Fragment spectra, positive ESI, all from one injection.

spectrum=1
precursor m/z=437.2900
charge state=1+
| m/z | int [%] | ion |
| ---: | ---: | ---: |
| 89.0599 | 100 |  |
| 133.0862 | 69 |  |
| 177.1130 | 19 |  |
| 99.0807 | 17 | C6H11O+ |
| 405.1626 | 16 |  |
| 87.0443 | 15 | C4H7O2+ |
| 359.1508 | 14 |  |
| 313.1442 | 14 |  |
| 81.0702 | 11 | C6H9+ |
| 299.1283 | 11 |  |
| 253.1229 | 11 |  |
| 419.1693 | 11 |  |
| 341.1393 | 11 |  |
| 281.1179 | 11 |  |
| 285.1138 | 9 |  |
| 239.1073 | 9 | C16H15O2+ |
| 327.1231 | 9 |  |
| 211.1124 | 9 | C15H15O+ |
| 267.1383 | 9 |  |
| 145.1015 | 8 | C11H13+ |
| 387.1438 | 8 |  |
| 201.0915 | 8 | C13H13O2+ |
//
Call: Tentative composition C25H41O6+. tR 6.0 min.

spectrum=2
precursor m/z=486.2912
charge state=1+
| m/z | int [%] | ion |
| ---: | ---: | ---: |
| 187.0968 | 100 | C9H15O4+ |
| 89.0599 | 35 | C4H9O2+ |
| 155.0705 | 33 | C8H11O3+ |
| 159.0655 | 27 | C7H11O4+ |
| 133.0861 | 21 | C6H13O3+ |
| 117.0548 | 19 | C5H9O3+ |
| 115.0755 | 19 | C6H11O2+ |
| 127.0754 | 11 | C7H11O2+ |
| 111.0442 | 11 | C6H7O2+ |
| 99.0442 | 10 | C5H7O2+ |
| 391.1356 | 10 |  |
| 185.0813 | 9 | C9H13O4+ |
| 451.1489 | 9 |  |
| 419.1237 | 8 |  |
| 447.3473 | 8 |  |
| 173.0814 | 8 | C8H13O4+ |
| 433.1942 | 8 |  |
| 437.1359 | 7 |  |
| 285.1126 | 7 |  |
| 345.1338 | 7 |  |
| 373.1697 | 7 |  |
| 313.1434 | 7 |  |
//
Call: Ion C21H44NO11+, likely [M+NH4]+ of C21H40O11; structure open. tR 6.0 min.
Candidates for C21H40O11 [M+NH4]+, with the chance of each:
  COC(=O)CCCCC(=O)OCCOCCOCCOCCOCCOCCOCCO (in silico): 0.10
  none of these: 0.90

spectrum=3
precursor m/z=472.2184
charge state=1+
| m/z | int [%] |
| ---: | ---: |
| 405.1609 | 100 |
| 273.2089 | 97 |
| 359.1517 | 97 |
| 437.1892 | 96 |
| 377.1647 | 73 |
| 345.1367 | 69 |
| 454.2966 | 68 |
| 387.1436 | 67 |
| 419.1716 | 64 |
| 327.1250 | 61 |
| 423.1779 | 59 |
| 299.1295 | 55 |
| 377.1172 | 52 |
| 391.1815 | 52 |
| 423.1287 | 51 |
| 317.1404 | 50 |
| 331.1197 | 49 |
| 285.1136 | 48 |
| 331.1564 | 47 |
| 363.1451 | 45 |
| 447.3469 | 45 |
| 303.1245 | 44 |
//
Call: Composition C22H34NO10+; not identified further. A better scan would help confirm this. tR 6.1 min.

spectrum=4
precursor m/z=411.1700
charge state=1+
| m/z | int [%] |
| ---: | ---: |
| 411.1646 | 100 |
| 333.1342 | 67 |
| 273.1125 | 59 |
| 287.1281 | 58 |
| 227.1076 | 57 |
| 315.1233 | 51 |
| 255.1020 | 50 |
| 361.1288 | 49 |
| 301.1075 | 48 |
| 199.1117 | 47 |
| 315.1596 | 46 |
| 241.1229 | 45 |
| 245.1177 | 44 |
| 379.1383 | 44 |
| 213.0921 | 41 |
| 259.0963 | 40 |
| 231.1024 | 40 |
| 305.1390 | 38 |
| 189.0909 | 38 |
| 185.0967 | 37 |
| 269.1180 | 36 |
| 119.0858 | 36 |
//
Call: Likely calcium adduct ion: CaC16H34NO6Cl+. tR 6.1 min.

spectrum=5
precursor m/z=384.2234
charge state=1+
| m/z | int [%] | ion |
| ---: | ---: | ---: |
| 117.0548 | 100 | C5H9O3+ |
| 113.0599 | 81 | C6H9O2+ |
| 133.0861 | 81 | C6H13O3+ |
| 129.0911 | 74 | C7H13O2+ |
| 89.0599 | 69 | C4H9O2+ |
| 335.2062 | 25 |  |
| 101.0599 | 24 | C5H9O2+ |
| 349.1649 | 20 |  |
| 115.0755 | 16 | C6H11O2+ |
| 97.0650 | 16 | C6H9O+ |
| 141.0912 | 14 | C8H13O2+ |
| 367.1762 | 14 |  |
| 145.0861 | 13 | C7H13O3+ |
| 349.1275 | 13 |  |
| 177.1126 | 12 | C8H17O4+ |
| 289.1433 | 11 |  |
| 331.1538 | 11 |  |
| 367.1379 | 11 |  |
| 303.1587 | 10 |  |
| 221.1384 | 10 | C10H21O5+ |
| 335.1122 | 9 |  |
| 289.1074 | 9 |  |
//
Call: Tentative composition C16H34NO9+. tR 6.1 min.

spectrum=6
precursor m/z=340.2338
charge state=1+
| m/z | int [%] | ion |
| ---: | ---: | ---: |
| 129.0912 | 100 | C7H13O2+ |
| 89.0599 | 86 | C4H9O2+ |
| 291.1803 | 41 | C14H27O6+ |
| 133.0861 | 41 | C6H13O3+ |
| 177.1124 | 34 | C8H17O4+ |
| 141.0912 | 29 | C8H13O2+ |
| 155.1069 | 18 | C9H15O2+ |
| 323.1494 | 10 |  |
| 305.1391 | 10 |  |
| 115.0756 | 9 | C6H11O2+ |
| 97.0649 | 8 | C6H9O+ |
| 131.0706 | 8 | C6H11O3+ |
| 113.0599 | 6 | C6H9O2+ |
| 308.1127 | 6 |  |
| 99.0441 | 5 | C5H7O2+ |
| 117.0548 | 5 | C5H9O3+ |
| 308.1494 | 5 |  |
| 87.0806 | 5 | C5H11O+ |
| 277.1425 | 4 |  |
| 245.1175 | 4 |  |
| 259.1326 | 4 |  |
| 248.0916 | 4 |  |
//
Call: Ion C15H34NO7+, likely [M+NH4]+ of C15H30O7; structure open. A better scan would help confirm this. tR 6.1 min.

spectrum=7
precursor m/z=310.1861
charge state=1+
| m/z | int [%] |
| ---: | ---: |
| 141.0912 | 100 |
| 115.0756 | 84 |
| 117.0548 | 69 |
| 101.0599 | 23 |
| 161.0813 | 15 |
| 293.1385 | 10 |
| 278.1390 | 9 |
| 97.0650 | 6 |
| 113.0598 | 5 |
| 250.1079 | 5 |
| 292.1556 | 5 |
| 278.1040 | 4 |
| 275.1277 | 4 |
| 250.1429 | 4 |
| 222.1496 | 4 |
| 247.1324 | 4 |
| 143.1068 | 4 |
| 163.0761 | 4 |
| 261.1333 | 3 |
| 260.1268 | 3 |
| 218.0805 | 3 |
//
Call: Formula candidates: C13H28NO7+ 0.75. If right, neutral C13H24O7, [M+NH4]+. If C13H28NO7+: fragments: 161.0813 C7H13O4+, 141.0912 C8H13O2+, 117.0548 C5H9O3+, 115.0756 C6H11O2+, 113.0598 C6H9O2+, 101.0599 C5H9O2+, 97.0650 C6H9O+. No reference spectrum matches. tR 6.1 min.

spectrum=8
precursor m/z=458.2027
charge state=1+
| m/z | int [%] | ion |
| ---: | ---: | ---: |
| 423.1632 | 100 |  |
| 363.1447 | 99 | C19H23O7+ |
| 391.1385 | 93 | C20H23O8+ |
| 345.1341 | 81 | C19H21O6+ |
| 409.1492 | 79 | C20H25O9+ |
| 285.1123 | 63 |  |
| 331.1179 | 61 | C18H19O6+ |
| 373.1260 | 55 |  |
| 377.1617 | 54 |  |
| 317.1389 | 53 | C18H21O5+ |
| 405.1496 | 51 |  |
| 303.1230 | 49 |  |
| 349.1292 | 49 | C18H21O7+ |
| 299.1281 | 46 | C18H19O4+ |
| 395.1747 | 45 |  |
| 313.1070 | 42 | C18H17O5+ |
| 441.1791 | 40 |  |
| 327.1226 | 39 | C19H19O5+ |
| 257.1183 | 39 |  |
| 381.1584 | 38 |  |
| 359.1500 | 38 | C20H23O6+ |
| 447.3476 | 38 |  |
//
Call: Ion C21H32NO10+, likely [M+NH4]+ of C21H28O10; structure open. tR 6.1 min.

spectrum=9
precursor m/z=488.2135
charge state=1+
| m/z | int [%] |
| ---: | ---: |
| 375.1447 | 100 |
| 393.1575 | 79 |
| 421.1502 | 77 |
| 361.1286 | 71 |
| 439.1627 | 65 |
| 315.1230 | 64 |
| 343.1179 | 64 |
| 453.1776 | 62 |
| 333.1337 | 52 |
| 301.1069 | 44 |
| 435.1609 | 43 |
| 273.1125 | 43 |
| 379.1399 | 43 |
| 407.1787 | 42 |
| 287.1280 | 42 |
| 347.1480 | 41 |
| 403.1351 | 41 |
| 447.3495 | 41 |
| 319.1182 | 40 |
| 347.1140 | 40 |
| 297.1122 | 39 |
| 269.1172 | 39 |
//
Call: Tentative composition C22H34NO11+. tR 6.1 min.

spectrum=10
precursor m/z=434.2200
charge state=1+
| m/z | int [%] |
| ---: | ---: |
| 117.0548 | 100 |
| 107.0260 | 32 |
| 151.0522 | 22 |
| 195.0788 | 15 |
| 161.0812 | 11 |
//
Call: By mass alone: 161.0812 C7H13O4+, 117.0548 C5H9O3+. No formula scored well. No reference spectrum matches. tR 6.1 min.

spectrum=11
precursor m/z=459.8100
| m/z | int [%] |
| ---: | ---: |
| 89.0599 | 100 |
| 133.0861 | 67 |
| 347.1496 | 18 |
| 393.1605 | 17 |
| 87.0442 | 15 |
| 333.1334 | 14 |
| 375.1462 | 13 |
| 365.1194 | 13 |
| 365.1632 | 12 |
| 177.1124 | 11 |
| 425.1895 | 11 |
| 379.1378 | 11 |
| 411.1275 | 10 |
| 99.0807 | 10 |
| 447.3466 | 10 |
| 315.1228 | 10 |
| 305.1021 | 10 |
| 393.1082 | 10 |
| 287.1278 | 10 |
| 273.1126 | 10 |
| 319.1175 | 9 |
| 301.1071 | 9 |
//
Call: By mass alone: 133.0861 C6H13O3+, 99.0807 C6H11O+, 89.0599 C4H9O2+, 87.0442 C4H7O2+. Often a marker: 133.0861 (polyethylene glycol unit), 89.0599 (polyethylene glycol unit); isomers are possible. No formula scored well. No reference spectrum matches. tR 6.1 min.

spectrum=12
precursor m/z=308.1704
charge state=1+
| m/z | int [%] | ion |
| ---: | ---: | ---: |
| 101.0598 | 100 | C5H9O2+ |
| 119.0704 | 99 | C5H11O3+ |
| 87.0442 | 80 | C4H7O2+ |
| 155.0705 | 46 | C8H11O3+ |
| 173.0811 | 34 | C8H13O4+ |
| 205.1074 | 33 | C9H17O5+ |
| 187.0967 | 13 | C9H15O4+ |
| 191.0916 | 6 | C8H15O5+ |
| 105.0547 | 5 | C4H9O3+ |
| 259.1177 | 4 |  |
//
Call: [M+NH4]+ of C13H22O7; best candidate, uncertain: COC(=O)CC(C)OC(=O)CC(C)OC(=O)CC(C)O. tR 6.2 min.
Candidates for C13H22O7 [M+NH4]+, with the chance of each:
  COC(=O)CC(C)OC(=O)CC(C)OC(=O)CC(C)O: 0.51
  none of these: 0.49

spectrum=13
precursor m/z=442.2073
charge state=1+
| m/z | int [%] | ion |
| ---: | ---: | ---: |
| 407.1737 | 100 |  |
| 375.1449 | 78 | C20H23O7+ |
| 329.1387 | 75 | C19H21O5+ |
| 393.1595 | 70 |  |
| 347.1495 | 68 | C19H23O6+ |
| 389.1578 | 60 |  |
| 357.1339 | 55 | C20H21O6+ |
| 361.1656 | 53 | C20H25O6+ |
| 425.1891 | 53 |  |
| 315.1227 | 49 | C18H19O5+ |
| 333.1342 | 48 | C18H21O6+ |
| 287.1282 | 47 |  |
| 301.1439 | 46 | C18H21O4+ |
| 269.1178 | 43 |  |
| 117.0548 | 41 | C5H9O3+ |
| 379.1798 | 40 |  |
| 283.1333 | 39 | C18H19O3+ |
| 273.1125 | 38 |  |
| 297.1124 | 36 | C18H17O4+ |
| 347.1128 | 36 | C18H19O7+ |
| 365.1616 | 35 |  |
| 393.1166 | 35 |  |
//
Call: Ion C21H32NO9+, likely [M+NH4]+ of C21H28O9; structure open. tR 6.3 min.

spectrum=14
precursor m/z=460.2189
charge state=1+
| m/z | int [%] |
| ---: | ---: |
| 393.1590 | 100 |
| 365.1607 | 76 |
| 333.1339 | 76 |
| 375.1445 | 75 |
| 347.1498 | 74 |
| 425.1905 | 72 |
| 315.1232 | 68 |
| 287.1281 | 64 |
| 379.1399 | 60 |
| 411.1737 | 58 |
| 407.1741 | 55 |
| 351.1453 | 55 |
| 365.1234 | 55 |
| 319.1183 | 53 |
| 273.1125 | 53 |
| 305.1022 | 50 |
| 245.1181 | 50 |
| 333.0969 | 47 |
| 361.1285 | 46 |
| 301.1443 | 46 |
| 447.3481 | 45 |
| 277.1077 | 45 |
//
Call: Ion C21H34NO10+, likely [M+NH4]+ of C21H30O10; structure open. tR 6.3 min.

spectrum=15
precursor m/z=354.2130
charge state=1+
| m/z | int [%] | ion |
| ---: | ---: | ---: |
| 117.0548 | 100 | C5H9O3+ |
| 115.0756 | 73 | C6H11O2+ |
| 141.0912 | 21 | C8H13O2+ |
| 161.0813 | 9 | C7H13O4+ |
| 127.0756 | 8 | C7H11O2+ |
| 337.1654 | 8 |  |
| 319.1529 | 8 |  |
| 322.1297 | 6 |  |
| 99.0442 | 4 | C5H7O2+ |
| 322.1736 | 4 |  |
| 262.1085 | 3 |  |
//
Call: Ion C15H32NO8+, likely [M+NH4]+ of C15H28O8; structure open. tR 6.3 min.

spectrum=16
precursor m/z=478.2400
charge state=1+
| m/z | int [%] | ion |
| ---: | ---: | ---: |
| 117.0549 | 100 | C5H9O3+ |
| 107.0261 | 31 | C4H8ClO+ |
| 151.0523 | 26 | C6H12ClO2+ |
| 195.0789 | 14 | C8H16ClO3+ |
| 161.0813 | 11 | C7H13O4+ |
| 478.2448 | 6 | precursor |
| 447.3473 | 3 |  |
//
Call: [M+NH4]+ of C19H37ClO10; best candidate, uncertain: COC(=O)COCCOCCOCCOCCOCCOCCOCCOCCCl. tR 6.3 min.
Candidates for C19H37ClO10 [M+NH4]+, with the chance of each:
  COC(=O)COCCOCCOCCOCCOCCOCCOCCOCCCl: 0.63
  none of these: 0.37

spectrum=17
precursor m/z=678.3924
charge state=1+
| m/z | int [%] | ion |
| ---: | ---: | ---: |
| 117.0548 | 100 | C5H9O3+ |
| 87.0443 | 50 | C4H7O2+ |
| 99.0443 | 26 | C5H7O2+ |
| 131.0706 | 26 | C6H11O3+ |
| 161.0815 | 10 | C7H13O4+ |
| 89.0600 | 9 | C4H9O2+ |
| 175.0973 | 8 | C8H15O4+ |
| 133.0866 | 6 | C6H13O3+ |
| 678.3853 | 5 | precursor |
//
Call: Tentatively COC(=O)CCOCCOCCOCCOCCOCCOCCOCCOCCOCCOCCOCCOCC(=O)OC or a related isomer (C29H56O16, [M+NH4]+). tR 6.3 min.
Candidates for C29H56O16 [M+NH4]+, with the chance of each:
  COC(=O)CCOCCOCCOCCOCCOCCOCCOCCOCCOCCOCCOCCOCC(=O)OC: 0.37
  COC(=O)CCOCCOCCOCCOCCOCCOCCOCCOCCOCCOCCOCCOCCC(=O)O: 0.25
  CC(=O)OCCOCCOCCOCCOCCOCCOCCOCCOCCOCCOCCOCCOCCC(=O)O: 0.07
  COC(=O)COCCOCCOCCOCCOCCOCCOCCOCCOCCOCCOCCOCCOC(C)=O: 0.04
  none of these: 0.27

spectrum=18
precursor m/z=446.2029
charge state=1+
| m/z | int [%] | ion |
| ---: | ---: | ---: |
| 379.1380 | 100 |  |
| 351.1442 | 84 | C18H23O7+ |
| 397.1520 | 73 |  |
| 411.1667 | 72 | C20H27O9+ |
| 319.1182 | 69 | C17H19O6+ |
| 333.1334 | 67 | C18H21O6+ |
| 291.1230 | 58 |  |
| 361.1284 | 58 | C19H21O7+ |
| 273.1123 | 57 |  |
| 301.1071 | 53 | C17H17O5+ |
| 393.1507 | 45 |  |
| 245.1174 | 45 | C15H17O3+ |
| 337.1289 | 44 | C17H21O7+ |
| 305.1386 | 43 | C17H21O5+ |
| 277.1078 | 42 |  |
| 365.1618 | 41 |  |
| 231.1017 | 40 | C14H15O3+ |
| 259.0973 | 40 |  |
| 249.1123 | 40 | C14H17O4+ |
| 287.1225 | 34 |  |
| 369.1568 | 32 |  |
| 347.1136 | 32 | C18H19O7+ |
//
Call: Composition C20H32NO10+; not identified further. tR 6.3 min.

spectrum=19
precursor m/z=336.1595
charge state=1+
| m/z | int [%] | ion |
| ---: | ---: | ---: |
| 107.0491 | 100 | C7H7O+ |
| 230.1176 | 47 | C14H16NO2+ |
| 124.0757 | 43 | C7H10NO+ |
| 336.1592 | 28 | precursor |
| 213.0910 | 3 |  |
//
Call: Tentatively 2-[[bis[(2-hydroxyphenyl)methyl]amino]methyl]phenol, Oc1ccccc1CN(Cc1ccccc1O)Cc1ccccc1O or a related isomer (C21H21NO3, [M+H]+). tR 6.3 min.
Candidates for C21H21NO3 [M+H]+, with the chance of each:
  2-[[bis[(2-hydroxyphenyl)methyl]amino]methyl]phenol, Oc1ccccc1CN(Cc1ccccc1O)Cc1ccccc1O: 0.29
  none of these: 0.71

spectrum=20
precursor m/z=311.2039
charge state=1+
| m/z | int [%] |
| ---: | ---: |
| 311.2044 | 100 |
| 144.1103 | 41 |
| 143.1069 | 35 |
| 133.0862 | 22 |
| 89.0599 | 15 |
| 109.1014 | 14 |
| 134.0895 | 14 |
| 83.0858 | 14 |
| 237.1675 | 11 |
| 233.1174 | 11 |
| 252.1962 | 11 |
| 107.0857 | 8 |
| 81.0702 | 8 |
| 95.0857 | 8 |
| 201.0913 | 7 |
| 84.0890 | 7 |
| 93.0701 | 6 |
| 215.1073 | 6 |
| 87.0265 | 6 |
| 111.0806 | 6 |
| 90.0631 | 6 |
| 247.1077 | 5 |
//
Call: By mass alone: 143.1069 C8H15O2+, 111.0806 C7H11O+, 109.1014 C8H13+, 107.0857 C8H11+, 95.0857 C7H11+, 93.0701 C7H9+, 89.0599 C4H9O2+, 83.0858 C6H11+, 81.0702 C6H9+. Often a marker: 89.0599 (polyethylene glycol unit); isomers are possible. No formula scored well. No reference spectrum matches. tR 6.3 min.

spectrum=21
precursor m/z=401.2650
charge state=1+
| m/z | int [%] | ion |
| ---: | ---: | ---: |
| 242.1756 | 100 | C13H24NO3+ |
| 114.0915 | 74 | C6H12NO+ |
| 210.1494 | 41 | C12H20NO2+ |
| 369.2402 | 25 | C19H33N2O5+ |
| 352.1462 | 23 |  |
| 231.1021 | 19 |  |
| 366.1633 | 17 |  |
| 245.1168 | 17 |  |
| 273.1128 | 16 |  |
| 305.1390 | 16 |  |
| 369.1393 | 16 |  |
| 119.0857 | 15 | C9H11+ |
| 306.1414 | 15 |  |
| 111.0440 | 14 | C6H7O2+ |
| 203.1070 | 14 | C13H15O2+ |
| 217.0861 | 14 | C13H13O3+ |
| 97.0650 | 13 | C6H9O+ |
| 334.1372 | 13 |  |
| 384.1754 | 13 |  |
| 133.1013 | 13 | C10H13+ |
| 213.0916 | 13 | C14H13O2+ |
| 177.0913 | 13 | C11H13O2+ |
//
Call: Ion C20H37N2O6+, likely [M+H]+ of C20H36N2O6; structure open. A better scan would help confirm this. tR 6.3 min.
Candidates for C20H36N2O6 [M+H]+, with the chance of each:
  COC(=O)CCCCC(=O)NCCCCCCNC(=O)CCCCC(=O)OC: 0.21
  O=C(O)CCCCCC(=O)NCCCCCCNC(=O)CCCCCC(=O)O: 0.03
  none of these: 0.76

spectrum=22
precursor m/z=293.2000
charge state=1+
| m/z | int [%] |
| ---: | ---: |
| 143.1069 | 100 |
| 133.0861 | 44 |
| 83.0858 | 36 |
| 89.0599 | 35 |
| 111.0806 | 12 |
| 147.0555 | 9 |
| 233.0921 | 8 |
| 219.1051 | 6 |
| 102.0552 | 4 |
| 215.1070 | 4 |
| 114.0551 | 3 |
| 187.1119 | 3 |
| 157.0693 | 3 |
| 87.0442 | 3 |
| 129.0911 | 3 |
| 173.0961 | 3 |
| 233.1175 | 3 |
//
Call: By mass alone: 143.1069 C8H15O2+, 89.0599 C4H9O2+, 83.0858 C6H11+. Often a marker: 89.0599 (polyethylene glycol unit); isomers are possible. No formula scored well. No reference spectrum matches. tR 6.4 min.

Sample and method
Source given for the study: environmental samples
MS platform: Q Exactive
Preparation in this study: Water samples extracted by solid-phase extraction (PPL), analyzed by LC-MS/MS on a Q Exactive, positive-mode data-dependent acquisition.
Setting: coral reef, Moorea
Material: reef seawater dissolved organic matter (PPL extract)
Extract: solid-phase extraction (PPL)
Study: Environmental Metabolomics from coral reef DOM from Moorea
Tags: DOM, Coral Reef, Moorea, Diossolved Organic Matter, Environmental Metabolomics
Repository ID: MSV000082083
